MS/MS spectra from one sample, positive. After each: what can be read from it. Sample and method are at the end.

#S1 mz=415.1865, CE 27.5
(71.050, 16.3) C4H7O+|(130.065, 46.8) C9H8N+|(206.098, 15.0)|(221.107, 34.5) C15H13N2+|(222.115, 14.9) C15H14N2+•|(223.123, 32.1) C15H15N2+|(339.170, 59.6) C20H23N2O3+ loss of C2H4O3|(365.150, 21.6) C21H21N2O4+ loss of CH6O2|(383.160, 66.7) C21H23N2O5+ loss of CH4O|(415.187, 100.0) C22H27N2O6+ (precursor)
Call: Likely formula C22H26N2O6 ([M+H]+, ion C22H27N2O6+). (p = 0.78).

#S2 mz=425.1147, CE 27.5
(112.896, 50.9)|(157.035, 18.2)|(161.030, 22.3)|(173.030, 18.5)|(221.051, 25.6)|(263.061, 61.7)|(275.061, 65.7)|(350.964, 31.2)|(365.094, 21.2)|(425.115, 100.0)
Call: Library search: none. No confident formula. Losses from the precursor: C2H4O2 to 365.094, C6H10O5 to 263.061.

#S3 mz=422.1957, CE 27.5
(55.055, 27.7) C4H7+|(83.086, 26.8) C6H11+|(84.045, 15.5) C4H6NO+|(104.017, 16.0) C3H6NOS+|(116.017, 30.9) C4H6NOS+|(158.027, 100.0) C6H8NO2S+|(159.084, 20.9) C8H15OS+|(176.038, 65.7) C6H10NO3S+|(276.127, 67.3) C12H22NO4S+|(293.153, 36.9) C12H25N2O4S+
Call: Likely formula C17H31N3O7S ([M+H]+, ion C17H32N3O7S+). (p = 0.72).

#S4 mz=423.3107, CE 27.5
(67.055, 6.8) C5H7+|(69.071, 6.6) C5H9+|(81.071, 9.9) C6H9+|(95.086, 8.9) C7H11+|(109.065, 9.6) C7H9O+|(123.081, 34.1) C8H11O+|(179.143, 25.8) C12H19O+|(331.263, 23.5) C22H35O2+ loss of C3H8O3|(349.274, 6.3) C22H37O3+ loss of C3H6O2|(423.311, 100.0) C25H43O5+ (precursor)
Call: Likely formula C25H42O5 ([M+H]+, ion C25H43O5+). (p = 0.83).
Candidates for C25H42O5 [M+H]+, with the chance of each: CCCCCc1oc(C=CCCCCCCCCC(=O)OCC(O)CO)c(C)c1C (in silico): 16% | something else: 84%

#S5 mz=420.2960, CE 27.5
(67.055, 64.2) C5H7+|(79.055, 39.3) C6H7+|(81.071, 91.4) C6H9+|(85.029, 54.3) C4H5O2+|(93.071, 51.2) C7H9+|(107.086, 36.6) C8H11+|(269.175, 100.0)|(272.201, 64.9) C18H26NO+|(367.249, 49.3) C21H35O5+ loss of 2 H2O + NH3|(402.229, 67.6)
Call: The ion is C21H42NO7+. (p = 0.91).

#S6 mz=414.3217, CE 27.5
(67.055, 12.3) C5H7+|(69.896, 9.5)|(81.071, 13.4) C6H9+|(93.071, 14.2) C7H9+|(95.086, 10.0) C7H11+|(119.086, 9.8) C9H11+|(135.117, 11.1) C10H15+|(179.143, 28.8) C12H19O+|(277.216, 20.7)|(351.253, 100.0) C21H35O4+ loss of C2H9NO
Call: Likely formula C23H40O5 ([M+NH4]+, ion C23H44NO5+). (p = 0.85).

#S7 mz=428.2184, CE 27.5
(84.081, 100.0) C5H10N+|(130.065, 18.9) C9H8N+|(130.086, 29.0) C6H12NO2+|(221.107, 16.2) C15H13N2+|(223.123, 22.6) C15H15N2+|(267.113, 22.8) C16H15N2O2+|(299.139, 32.2) C17H19N2O3+|(307.180, 27.2) C20H23N2O+|(352.202, 31.9) C21H26N3O2+ loss of C2H4O3|(428.218, 40.6) C23H30N3O5+ (precursor)
Call: Tentative composition C23H30N3O5+. (p = 0.64).

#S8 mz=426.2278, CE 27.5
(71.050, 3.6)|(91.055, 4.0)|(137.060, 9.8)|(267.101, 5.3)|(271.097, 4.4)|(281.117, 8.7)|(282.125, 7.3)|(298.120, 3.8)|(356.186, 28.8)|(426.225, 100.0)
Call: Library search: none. Ranked ion formulas (unconfirmed): C25H32NO5+ 0.85. Under C25H32NO5+: main product ions: 356.186 C21H26NO4+, 281.117 C18H17O3+, 271.097 C16H15O4+, 267.101 C17H15O3+, 137.060 C8H9O2+, 91.055 C7H7+, 71.050 C4H7O+.

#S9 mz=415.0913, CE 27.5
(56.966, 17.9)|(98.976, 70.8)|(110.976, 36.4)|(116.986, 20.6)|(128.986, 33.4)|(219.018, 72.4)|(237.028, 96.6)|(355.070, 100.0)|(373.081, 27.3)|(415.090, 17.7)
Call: Probably not a sample metabolite as such: calcium adduct ion, CaC16H23O10+. (p = 0.73).

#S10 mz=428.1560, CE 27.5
(69.034, 13.0) C4H5O+|(81.034, 11.0) C5H5O+|(85.029, 11.0) C4H5O2+|(117.070, 18.7) C9H9+|(145.065, 27.2) C10H9O+|(163.076, 83.0) C10H11O2+|(180.102, 83.2) C10H14NO2+|(384.166, 39.3) C18H26NO8+ loss of CO2|(410.139, 12.9)|(428.155, 100.0) C19H26NO10+ (precursor)
Call: Tentative composition C19H26NO10+. (p = 0.74).

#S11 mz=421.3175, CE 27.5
(57.071, 14.5) C4H9+|(126.055, 2.5)|(209.128, 5.9) C11H17N2O2+|(218.129, 2.6)|(275.176, 4.3) C16H23N2O2+|(292.202, 4.2) C16H26N3O2+|(293.186, 5.8) C16H25N2O3+|(302.186, 9.1)|(376.260, 100.0) C21H34N3O3+ loss of C2H7N|(421.316, 6.9) C23H41N4O3+ (precursor)
Call: Tentative composition C23H41N4O3+. (p = 0.67).

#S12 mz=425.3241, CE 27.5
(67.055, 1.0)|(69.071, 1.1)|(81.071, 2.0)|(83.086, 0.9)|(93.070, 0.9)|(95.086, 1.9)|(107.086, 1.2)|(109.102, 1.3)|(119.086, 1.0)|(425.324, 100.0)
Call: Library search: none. No confident formula. Small ions: 119.086 C9H11+, 109.102 C8H13+, 107.086 C8H11+, 95.086 C7H11+, 93.070 C7H9+, 83.086 C6H11+, 81.071 C6H9+.

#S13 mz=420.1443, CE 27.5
(137.060, 27.9) C8H9O2+|(138.055, 3.3) C7H8NO2+|(162.055, 3.6) C9H8NO2+|(258.113, 5.9) C15H16NO3+|(266.082, 3.5) C16H12NO3+|(282.076, 6.1) C16H12NO4+|(283.084, 4.6) C16H13NO4+•|(284.092, 7.4) C16H14NO4+|(296.092, 6.6) C17H14NO4+|(420.144, 100.0) C24H22NO6+ (precursor)
Call: Tentative composition C24H22NO6+. (p = 0.84).

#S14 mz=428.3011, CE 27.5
(67.055, 27.5) C5H7+|(81.071, 45.9) C6H9+|(91.055, 49.6) C7H7+|(105.070, 34.5) C8H9+|(112.076, 100.0)|(133.101, 29.7) C10H13+|(137.060, 63.2) C8H9O2+|(150.053, 41.6)|(291.195, 47.5)|(365.232, 39.0) C21H33O5+ loss of C2H9NO
Call: Tentative composition C23H42NO6+. (p = 0.80).

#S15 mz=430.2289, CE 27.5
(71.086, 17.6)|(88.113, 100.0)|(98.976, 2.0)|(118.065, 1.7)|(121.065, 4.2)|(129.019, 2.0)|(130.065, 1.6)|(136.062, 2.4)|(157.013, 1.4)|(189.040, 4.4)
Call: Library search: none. Ranked ion formulas (unconfirmed): C17H36NO11+ 0.47. Small ions: 88.113 C5H14N+.

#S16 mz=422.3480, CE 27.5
(57.071, 100.0) C4H9+|(59.050, 26.2) C3H7O+|(71.086, 79.2) C5H11+|(73.029, 28.4) C3H5O2+|(85.102, 70.5) C6H13+|(99.117, 13.8) C7H15+|(117.091, 10.5) C6H13O2+|(155.180, 9.3) C11H23+|(213.222, 13.4) C14H29O+|(271.263, 8.4) C17H35O2+
Call: Likely formula C22H44O6 ([M+NH4]+, ion C22H48NO6+). (p = 0.78).

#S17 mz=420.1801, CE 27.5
(76.022, 8.9) C2H6NS+|(81.071, 10.6) C6H9+|(84.045, 14.0) C4H6NO+|(98.097, 10.7) C6H12N+|(116.017, 9.9) C4H6NOS+|(126.055, 7.0) C6H8NO2+|(156.084, 13.4) C8H14NS+|(158.027, 23.2) C6H8NO2S+|(174.095, 7.1) C8H16NOS+|(273.127, 100.0) C12H21N2O3S+
Call: Likely formula C17H29N3O7S ([M+H]+, ion C17H30N3O7S+). (p = 0.76).

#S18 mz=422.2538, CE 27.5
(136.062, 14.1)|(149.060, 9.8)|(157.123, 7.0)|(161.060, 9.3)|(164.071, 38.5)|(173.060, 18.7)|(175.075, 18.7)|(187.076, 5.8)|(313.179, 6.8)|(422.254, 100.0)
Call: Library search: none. Ranked ion formulas (unconfirmed): C23H36NO6+ 0.69. Under C23H36NO6+: peaks explained: 313.179 C20H25O3+, 187.076 C12H11O2+, 175.075 C11H11O2+, 173.060 C11H9O2+, 164.071 C9H10NO2+, 161.060 C10H9O2+, 157.123 C9H17O2+, 149.060 C9H9O2+.

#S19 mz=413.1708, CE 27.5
(98.976, 27.3)|(130.065, 41.8) C9H8N+|(163.039, 26.2) C9H7O3+|(221.108, 30.1) C15H13N2+|(223.123, 30.1) C15H15N2+|(337.155, 50.2) C20H21N2O3+ loss of C2H4O3|(353.053, 27.3)|(363.134, 19.3) C21H19N2O4+ loss of CH6O2|(381.145, 100.0) C21H21N2O5+ loss of CH4O|(413.171, 61.1) C22H25N2O6+ (precursor)
Call: Tentative composition C22H25N2O6+. (p = 0.59).

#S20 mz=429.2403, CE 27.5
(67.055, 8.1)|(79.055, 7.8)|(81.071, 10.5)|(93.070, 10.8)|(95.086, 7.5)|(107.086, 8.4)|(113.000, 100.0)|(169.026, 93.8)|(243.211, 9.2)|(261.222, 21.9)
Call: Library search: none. Ranked ion formulas (unconfirmed): C22H38O6P+ 0.59. If right, neutral C22H37O6P, [M+H]+. Under C22H38O6P+: fragments: 261.222 C18H29O+, 243.211 C18H27+, 169.026 C4H10O5P+, 113.000 CH6O4P+, 107.086 C8H11+, 95.086 C7H11+, 93.070 C7H9+, 81.071 C6H9+, 79.055 C6H7+, 67.055 C5H7+.

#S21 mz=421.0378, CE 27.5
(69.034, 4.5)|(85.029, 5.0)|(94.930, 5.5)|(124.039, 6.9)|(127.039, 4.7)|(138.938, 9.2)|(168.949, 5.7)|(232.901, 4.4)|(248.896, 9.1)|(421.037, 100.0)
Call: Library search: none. No confident formula. Small ions: 127.039 C6H7O3+, 124.039 C6H6NO2+, 85.029 C4H5O2+, 69.034 C4H5O+.

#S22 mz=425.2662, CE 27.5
(55.055, 4.7) C4H7+|(57.071, 21.8) C4H9+|(71.086, 12.6) C5H11+|(81.071, 6.5) C6H9+|(85.102, 7.1) C6H13+|(95.086, 10.4) C7H11+|(109.102, 6.5) C8H13+|(113.000, 71.1) CH6O4P+|(169.026, 100.0) C4H10O5P+|(313.274, 39.0) C19H37O3+
Call: [M+H]+ of C20H41O7P; a weak lead is CCCCCCCCCCCCCCCC(=O)OCC(O)COP(=O)(O)OC or something close to it. Likely class: Glycerophospholipids. (p = 0.68).
Candidates for C20H41O7P [M+H]+, with the chance of each: CCCCCCCCCCCCCCCC(=O)OCC(O)COP(=O)(O)OC: 68% | CCCCCCCCCCCCCCCC(=O)OC(CO)COP(=O)(O)OC (in silico): 3% | something else: 29%

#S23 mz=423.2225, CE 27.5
(55.055, 35.1) C4H7+|(57.071, 28.4) C4H9+|(69.034, 24.2) C4H5O+|(69.071, 53.2) C5H9+|(83.086, 100.0) C6H11+|(85.029, 42.2) C4H5O2+|(105.019, 25.5) C3H5O4+|(127.039, 30.1) C6H7O3+|(139.148, 26.5) C10H19+|(157.159, 51.9) C10H21O+
Call: Likely formula C19H34O10 ([M+H]+, ion C19H35O10+). (p = 0.82).

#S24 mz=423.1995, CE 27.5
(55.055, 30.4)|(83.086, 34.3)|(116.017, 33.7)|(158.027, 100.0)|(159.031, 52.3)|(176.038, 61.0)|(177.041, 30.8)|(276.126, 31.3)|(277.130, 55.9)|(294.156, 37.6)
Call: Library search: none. No confident formula. Losses from the precursor: C5H7NO3 to 294.156. Small ions: 83.086 C6H11+.

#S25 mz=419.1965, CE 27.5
(93.070, 15.1) C7H9+|(103.055, 12.9) C8H7+|(121.065, 100.0) C8H9O+|(130.065, 16.1) C9H8N+|(221.107, 18.2) C15H13N2+|(223.123, 21.7) C15H15N2+|(267.113, 28.7) C16H15N2O2+|(299.139, 45.9) C17H19N2O3+|(343.180, 18.0) C23H23N2O+ loss of C2H4O3|(419.197, 66.7) C25H27N2O4+ (precursor)
Call: Tentative composition C25H27N2O4+. (p = 0.63).

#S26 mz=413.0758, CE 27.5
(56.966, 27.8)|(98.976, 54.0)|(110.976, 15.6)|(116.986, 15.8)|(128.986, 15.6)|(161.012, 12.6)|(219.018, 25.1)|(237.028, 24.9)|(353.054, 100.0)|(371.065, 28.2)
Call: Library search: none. No confident formula. Losses from the precursor: C2H2O to 371.065, C2H4O2 to 353.054.

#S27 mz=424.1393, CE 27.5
(235.099, 3.3)|(261.079, 5.9)|(262.086, 4.1) C17H12NO2+|(263.094, 100.0) C17H13NO2+•|(274.086, 5.6) C18H12NO2+|(290.118, 3.1)|(318.113, 10.3) C20H16NO3+|(374.102, 84.3) C22H16NO5+ loss of CH6O2|(392.113, 79.4) C22H18NO6+ loss of CH4O|(424.139, 35.6) C23H22NO7+ (precursor)
Call: Tentative composition C23H22NO7+. (p = 0.63).

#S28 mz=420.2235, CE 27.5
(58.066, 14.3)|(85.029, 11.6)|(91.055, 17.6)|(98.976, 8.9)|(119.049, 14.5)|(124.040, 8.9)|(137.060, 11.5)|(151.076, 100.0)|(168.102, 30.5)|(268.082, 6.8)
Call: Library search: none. Ranked ion formulas (unconfirmed): C19H34NO9+ 0.69. Under C19H34NO9+: fragments: 168.102 C9H14NO2+, 151.076 C9H11O2+, 137.060 C8H9O2+, 119.049 C8H7O+, 91.055 C7H7+, 85.029 C4H5O2+.

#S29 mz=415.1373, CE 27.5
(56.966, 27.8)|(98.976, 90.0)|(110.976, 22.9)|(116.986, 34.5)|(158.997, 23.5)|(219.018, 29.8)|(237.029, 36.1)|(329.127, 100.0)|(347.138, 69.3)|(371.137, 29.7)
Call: Probably not a sample metabolite as such: calcium adduct ion, CaC14H28N2O8Na+. (p = 0.58).

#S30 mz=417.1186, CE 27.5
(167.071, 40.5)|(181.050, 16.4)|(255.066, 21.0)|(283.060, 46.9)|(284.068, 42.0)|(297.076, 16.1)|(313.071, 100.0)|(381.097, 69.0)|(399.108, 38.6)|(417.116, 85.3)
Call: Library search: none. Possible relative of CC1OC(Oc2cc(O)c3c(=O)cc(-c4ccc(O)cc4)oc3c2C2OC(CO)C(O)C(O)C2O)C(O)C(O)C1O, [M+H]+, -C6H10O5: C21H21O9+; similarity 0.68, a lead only. Ranked ion formulas (unconfirmed): C21H21O9+ 0.88. Under C21H21O9+: fragments: 399.108 C21H19O8+, 381.097 C21H17O7+, 313.071 C17H13O6+, 297.076 C17H13O5+, 283.060 C16H11O5+, 255.066 C15H11O4+, 181.050 C9H9O4+, 167.071 C9H11O3+. Losses from the precursor: H2O to 399.108, 2 H2O to 381.097, C6H10O5 to 255.066.

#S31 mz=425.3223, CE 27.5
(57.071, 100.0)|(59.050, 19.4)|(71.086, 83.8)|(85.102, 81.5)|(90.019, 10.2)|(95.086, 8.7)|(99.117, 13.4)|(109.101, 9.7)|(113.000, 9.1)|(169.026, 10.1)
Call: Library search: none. No confident formula. Small ions: 109.101 C8H13+, 99.117 C7H15+, 95.086 C7H11+, 85.102 C6H13+.

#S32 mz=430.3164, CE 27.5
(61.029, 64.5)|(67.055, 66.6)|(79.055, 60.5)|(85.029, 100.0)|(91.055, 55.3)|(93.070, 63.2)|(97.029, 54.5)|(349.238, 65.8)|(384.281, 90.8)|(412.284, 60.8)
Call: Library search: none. No confident formula. Small ions: 97.029 C5H5O2+, 93.070 C7H9+, 91.055 C7H7+, 85.029 C4H5O2+, 79.055 C6H7+.

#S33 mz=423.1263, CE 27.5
(135.080, 3.3) C9H11O+|(136.062, 4.3)|(137.060, 2.5) C8H9O2+|(164.071, 6.5)|(165.074, 3.3)|(173.059, 2.8) C11H9O2+|(175.075, 3.9) C11H11O2+|(337.126, 3.8) C15H22NaO7+ loss of C3H2O3|(379.136, 27.5) C17H24NaO8+ loss of CO2|(423.127, 100.0) C18H24NaO10+ (precursor)
Call: Tentative composition C18H24NaO10+. (p = 0.61).

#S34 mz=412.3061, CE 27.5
(67.055, 11.2) C5H7+|(79.055, 15.1) C6H7+|(81.071, 14.2) C6H9+|(91.055, 12.5) C7H7+|(93.070, 13.6) C7H9+|(105.070, 11.8) C8H9+|(107.086, 14.1) C8H11+|(133.102, 11.4) C10H13+|(275.201, 29.1)|(349.238, 100.0) C21H33O4+ loss of C2H9NO
Call: Likely formula C23H38O5 ([M+NH4]+, ion C23H42NO5+). (p = 0.78).

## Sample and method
Study organism: Erythrina variegata
MS platform: Q Exactive
Data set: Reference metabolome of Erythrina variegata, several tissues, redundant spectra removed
